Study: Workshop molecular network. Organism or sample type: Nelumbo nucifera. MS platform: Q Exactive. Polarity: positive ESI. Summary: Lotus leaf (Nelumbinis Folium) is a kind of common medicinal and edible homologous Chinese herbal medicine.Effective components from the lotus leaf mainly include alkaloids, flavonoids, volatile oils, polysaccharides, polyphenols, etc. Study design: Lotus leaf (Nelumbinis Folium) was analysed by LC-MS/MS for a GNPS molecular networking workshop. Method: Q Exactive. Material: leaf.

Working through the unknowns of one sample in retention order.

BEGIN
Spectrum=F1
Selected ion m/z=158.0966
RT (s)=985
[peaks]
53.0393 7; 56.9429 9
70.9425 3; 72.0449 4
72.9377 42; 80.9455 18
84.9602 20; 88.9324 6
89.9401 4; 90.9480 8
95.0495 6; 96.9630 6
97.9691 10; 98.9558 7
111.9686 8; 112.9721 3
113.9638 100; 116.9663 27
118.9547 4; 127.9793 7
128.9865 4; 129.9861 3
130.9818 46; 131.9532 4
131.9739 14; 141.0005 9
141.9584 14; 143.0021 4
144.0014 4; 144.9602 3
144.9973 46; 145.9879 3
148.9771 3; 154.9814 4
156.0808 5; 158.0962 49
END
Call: Reads as inorganic or metal-containing ion.

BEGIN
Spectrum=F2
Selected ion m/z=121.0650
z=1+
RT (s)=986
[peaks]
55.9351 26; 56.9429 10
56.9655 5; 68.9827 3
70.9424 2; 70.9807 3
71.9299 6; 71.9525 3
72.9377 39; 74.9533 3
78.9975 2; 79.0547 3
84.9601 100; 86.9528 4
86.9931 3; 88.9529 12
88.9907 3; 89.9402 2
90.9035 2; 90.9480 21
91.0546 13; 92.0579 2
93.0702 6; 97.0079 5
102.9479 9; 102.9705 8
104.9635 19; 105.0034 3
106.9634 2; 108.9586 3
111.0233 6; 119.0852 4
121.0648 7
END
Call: Ion formula probably C8H9O+. The call may need more than this one scan. Some main peaks are unassigned, so the spectrum may be mixed.

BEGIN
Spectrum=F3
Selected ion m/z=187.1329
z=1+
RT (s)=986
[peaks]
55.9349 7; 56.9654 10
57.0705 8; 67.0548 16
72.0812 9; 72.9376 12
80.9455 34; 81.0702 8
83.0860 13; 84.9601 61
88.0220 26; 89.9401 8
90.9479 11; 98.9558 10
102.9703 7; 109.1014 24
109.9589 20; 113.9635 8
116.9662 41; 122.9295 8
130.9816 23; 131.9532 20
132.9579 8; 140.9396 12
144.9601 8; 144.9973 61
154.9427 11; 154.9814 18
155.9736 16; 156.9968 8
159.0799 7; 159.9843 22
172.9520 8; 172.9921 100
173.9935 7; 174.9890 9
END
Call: Ion formula probably C10H19O3+. The call may need more than this one scan. Some main peaks are unassigned, so the spectrum may be mixed.

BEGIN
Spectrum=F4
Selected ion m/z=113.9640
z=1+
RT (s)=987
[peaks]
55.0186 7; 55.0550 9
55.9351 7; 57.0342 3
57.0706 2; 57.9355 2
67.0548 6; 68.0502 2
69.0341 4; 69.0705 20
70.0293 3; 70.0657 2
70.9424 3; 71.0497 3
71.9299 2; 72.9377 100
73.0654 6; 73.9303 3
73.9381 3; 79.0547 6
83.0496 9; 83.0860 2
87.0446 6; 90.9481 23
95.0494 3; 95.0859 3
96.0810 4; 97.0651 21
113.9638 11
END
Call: Reads as iron adduct ion (FeC2H4NO+).

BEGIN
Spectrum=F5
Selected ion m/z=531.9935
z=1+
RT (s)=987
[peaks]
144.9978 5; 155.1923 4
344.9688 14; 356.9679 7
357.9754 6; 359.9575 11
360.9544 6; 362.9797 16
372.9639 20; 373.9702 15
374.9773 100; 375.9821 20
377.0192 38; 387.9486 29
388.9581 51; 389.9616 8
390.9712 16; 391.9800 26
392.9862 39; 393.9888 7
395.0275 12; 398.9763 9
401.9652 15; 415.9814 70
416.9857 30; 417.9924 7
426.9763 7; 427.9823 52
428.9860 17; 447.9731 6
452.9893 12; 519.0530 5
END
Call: Reads as inorganic or metal-containing ion.

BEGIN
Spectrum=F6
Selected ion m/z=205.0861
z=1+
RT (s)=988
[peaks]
55.9350 3; 56.9655 5
57.0706 23 C4H9+; 71.9297 3
72.9377 9; 84.9601 31
88.9687 3; 90.9483 6
102.9707 4; 105.9350 6
113.9639 13; 116.0529 5
118.9427 4; 121.1010 3
127.9557 5; 128.9508 16
131.9739 3; 132.9583 4
141.9585 12; 145.9665 13
146.9611 4; 147.0326 3
149.0231 100 C8H5O3+ loss of C4H8; 149.9609 5
150.0266 10; 159.0120 3
159.9456 6; 159.9688 7
163.9770 5; 165.0070 3
175.0266 5; 177.9561 14
179.0000 3; 189.0421 4
191.9719 10; 205.0836 5
END
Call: Ion formula probably C12H13O3+.
Chance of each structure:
  0.15 Monobutyl phthalate, CCCCOC(=O)c1ccccc1C(=O)O as [M+H-H2O]+
  0.05 5-tert-butyl-2-benzofuran-1,3-dione, CC(C)(C)c1ccc2c(c1)C(=O)OC2=O as [M+H]+
  0.80 not listed

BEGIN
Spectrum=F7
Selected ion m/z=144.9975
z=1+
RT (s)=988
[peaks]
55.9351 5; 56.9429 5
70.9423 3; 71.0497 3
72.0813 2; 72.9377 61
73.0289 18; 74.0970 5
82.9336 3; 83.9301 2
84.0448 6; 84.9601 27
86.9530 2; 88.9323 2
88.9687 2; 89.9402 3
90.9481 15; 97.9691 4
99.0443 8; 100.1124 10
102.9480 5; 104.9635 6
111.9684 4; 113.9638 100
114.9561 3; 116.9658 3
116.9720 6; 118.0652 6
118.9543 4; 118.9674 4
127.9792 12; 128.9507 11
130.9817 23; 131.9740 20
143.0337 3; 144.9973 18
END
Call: Reads as inorganic or metal-containing ion.

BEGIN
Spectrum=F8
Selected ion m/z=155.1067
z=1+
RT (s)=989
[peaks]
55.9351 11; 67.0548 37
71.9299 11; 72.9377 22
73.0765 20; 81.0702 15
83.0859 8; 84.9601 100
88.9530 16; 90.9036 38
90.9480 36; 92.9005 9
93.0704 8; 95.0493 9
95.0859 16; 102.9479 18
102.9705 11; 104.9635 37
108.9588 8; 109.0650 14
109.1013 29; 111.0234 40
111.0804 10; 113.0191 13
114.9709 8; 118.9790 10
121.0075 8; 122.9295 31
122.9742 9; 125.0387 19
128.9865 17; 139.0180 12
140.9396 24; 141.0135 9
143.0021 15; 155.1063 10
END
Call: Ion C9H15O2+, likely [M+H]+ of C9H14O2; structure open. Some main peaks are unassigned, so the spectrum may be mixed.

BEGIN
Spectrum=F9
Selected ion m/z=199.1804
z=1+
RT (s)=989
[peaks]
55.0548 10 C4H7+; 57.0705 14 C4H9+
69.0704 22 C5H9+; 74.0970 100 C4H12N+
81.0703 14 C6H9+; 83.0859 16 C6H11+
84.9600 17; 85.0648 7 C5H9O+
88.0760 13 C4H10NO+; 91.0544 10 C7H7+
93.0700 11 C7H9+; 95.0859 12 C7H11+
100.0760 39 C5H10NO+ loss of C6H13N; 101.9499 9
102.9481 8; 107.0858 21 C8H11+ loss of C3H12N2O
111.1169 13 C8H15+ loss of C3H8N2O; 123.1164 6 C9H15+ loss of C2H8N2O
133.1008 13; 134.1041 6
135.1168 33 C10H15+ loss of CH8N2O; 136.1197 9
144.9974 18; 153.9588 10
154.9413 8; 155.9745 37
156.9823 11; 156.9970 7
159.0126 10; 161.0960 13
177.9561 27; 179.1065 45
180.1098 19; 184.9686 10
197.1169 37; 199.1808 29 precursor
END
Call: Ion formula probably C11H23N2O+.
Chance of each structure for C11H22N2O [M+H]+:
  0.14 3-cyclohexyl-1,1-diethylurea, CCN(CC)C(=O)NC1CCCCC1
  0.86 not listed

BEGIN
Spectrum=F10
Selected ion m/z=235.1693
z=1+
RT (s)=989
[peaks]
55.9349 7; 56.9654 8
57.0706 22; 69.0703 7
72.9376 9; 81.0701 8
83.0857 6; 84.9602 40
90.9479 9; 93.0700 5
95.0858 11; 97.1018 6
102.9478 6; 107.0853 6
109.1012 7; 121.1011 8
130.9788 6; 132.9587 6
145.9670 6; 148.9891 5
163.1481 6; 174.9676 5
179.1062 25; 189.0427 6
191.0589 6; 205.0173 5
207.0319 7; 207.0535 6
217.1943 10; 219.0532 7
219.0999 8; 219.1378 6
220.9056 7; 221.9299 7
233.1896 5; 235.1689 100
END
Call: Ion formula C15H23O2+; adduct and structure open.

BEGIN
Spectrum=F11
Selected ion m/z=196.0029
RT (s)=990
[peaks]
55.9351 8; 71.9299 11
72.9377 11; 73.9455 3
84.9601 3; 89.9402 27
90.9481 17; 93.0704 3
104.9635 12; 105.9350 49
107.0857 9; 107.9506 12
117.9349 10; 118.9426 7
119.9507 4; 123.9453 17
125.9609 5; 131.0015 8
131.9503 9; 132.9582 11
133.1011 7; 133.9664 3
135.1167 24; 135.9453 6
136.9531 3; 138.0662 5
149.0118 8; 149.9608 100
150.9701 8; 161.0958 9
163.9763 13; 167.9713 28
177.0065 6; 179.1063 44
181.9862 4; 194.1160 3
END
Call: Reads as inorganic or metal-containing ion.

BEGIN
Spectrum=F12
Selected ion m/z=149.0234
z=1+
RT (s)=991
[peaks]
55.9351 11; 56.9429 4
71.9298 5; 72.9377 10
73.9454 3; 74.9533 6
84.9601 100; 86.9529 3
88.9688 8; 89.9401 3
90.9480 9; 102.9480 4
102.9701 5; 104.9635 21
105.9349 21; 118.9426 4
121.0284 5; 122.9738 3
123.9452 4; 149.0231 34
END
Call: Reads as inorganic or metal-containing ion.

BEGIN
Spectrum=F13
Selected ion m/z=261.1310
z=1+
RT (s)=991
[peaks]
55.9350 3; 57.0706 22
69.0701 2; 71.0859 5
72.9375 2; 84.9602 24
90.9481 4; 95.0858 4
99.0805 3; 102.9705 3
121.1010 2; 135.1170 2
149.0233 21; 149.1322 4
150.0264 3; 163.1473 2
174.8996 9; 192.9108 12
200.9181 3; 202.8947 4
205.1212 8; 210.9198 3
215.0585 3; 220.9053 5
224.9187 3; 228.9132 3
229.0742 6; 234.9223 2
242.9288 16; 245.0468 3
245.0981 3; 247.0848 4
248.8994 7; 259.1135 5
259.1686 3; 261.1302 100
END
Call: Small ions: 149.1322 C11H17+, 135.1170 C10H15+, 121.1010 C9H13+, 99.0805 C6H11O+, 95.0858 C7H11+, 71.0859 C5H11+, 69.0701 C5H9+.

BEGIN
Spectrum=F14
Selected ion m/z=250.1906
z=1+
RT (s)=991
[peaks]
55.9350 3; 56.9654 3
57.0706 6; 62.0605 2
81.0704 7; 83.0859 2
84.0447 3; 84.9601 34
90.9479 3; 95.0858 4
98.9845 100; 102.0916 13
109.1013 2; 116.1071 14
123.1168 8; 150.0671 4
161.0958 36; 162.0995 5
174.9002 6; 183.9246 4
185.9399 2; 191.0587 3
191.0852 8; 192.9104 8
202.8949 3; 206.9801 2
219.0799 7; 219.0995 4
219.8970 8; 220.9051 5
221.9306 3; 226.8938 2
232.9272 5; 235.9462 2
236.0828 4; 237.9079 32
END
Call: Small ions: 161.0958 C11H13O+, 123.1168 C9H15+, 116.1071 C6H14NO+, 102.0916 C5H12NO+, 81.0704 C6H9+.

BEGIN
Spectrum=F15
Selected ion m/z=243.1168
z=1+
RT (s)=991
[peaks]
55.0548 2; 55.9350 2
57.0705 4; 67.0547 2
69.0703 4; 81.0702 3
83.0859 2; 84.9603 10
91.0546 7 C7H7+; 95.0857 4
97.1015 3; 99.0807 4
102.0918 12; 105.0337 2
109.1011 3; 123.1170 3
159.0133 1; 165.0696 61 C13H9+ loss of C6H6
166.0730 9; 182.9075 2
183.9120 2; 200.9180 5
201.9219 2; 204.9501 2
214.9341 3; 215.0849 3 C17H11+ loss of C2H4
216.9135 5; 218.9298 2
224.9183 3; 228.0928 10 C18H12+•
228.9130 2; 229.0747 6
229.0955 2; 229.9280 2
234.9233 3; 243.1165 100 precursor
END
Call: Tentatively Triphenylmethanol, OC(c1ccccc1)(c1ccccc1)c1ccccc1 (C19H16O, [M+H-H2O]+).
Chance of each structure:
  0.56 Triphenylmethanol, OC(c1ccccc1)(c1ccccc1)c1ccccc1 as [M+H-H2O]+
  0.03 9-phenyl-9H-fluorene, c1ccc(C2c3ccccc3-c3ccccc32)cc1 as [M+H]+
  0.41 not listed

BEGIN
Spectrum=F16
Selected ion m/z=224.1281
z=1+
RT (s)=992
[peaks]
57.0703 18 C4H9+; 58.0656 16
67.0547 11 C5H7+; 69.0702 13 C5H9+
72.0447 14; 79.0545 12 C6H7+
81.0703 23 C6H9+; 83.0857 17 C6H11+
84.0812 47; 84.9601 56
85.0287 17 C4H5O2+; 90.9478 15
93.0701 26 C7H9+; 95.0859 23 C7H11+
99.0441 20 C5H7O2+; 102.0462 20 C8H6+•
105.0332 13 C7H5O+; 107.0853 11 C8H11+
109.1010 14 C8H13+; 113.9637 16
119.0851 10 C9H11+; 121.0646 25 C8H9O+
121.1012 11 C9H13+; 123.1164 17 C9H15+
130.1591 25; 149.0117 14
149.0229 34; 163.0273 11
164.9839 20; 165.0544 69 C9H9O3+ loss of C3H9N
180.9646 29; 192.9789 13
197.0113 10; 197.0955 15
208.9546 23; 224.1275 100 precursor
END
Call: Ion formula probably C12H18NO3+.
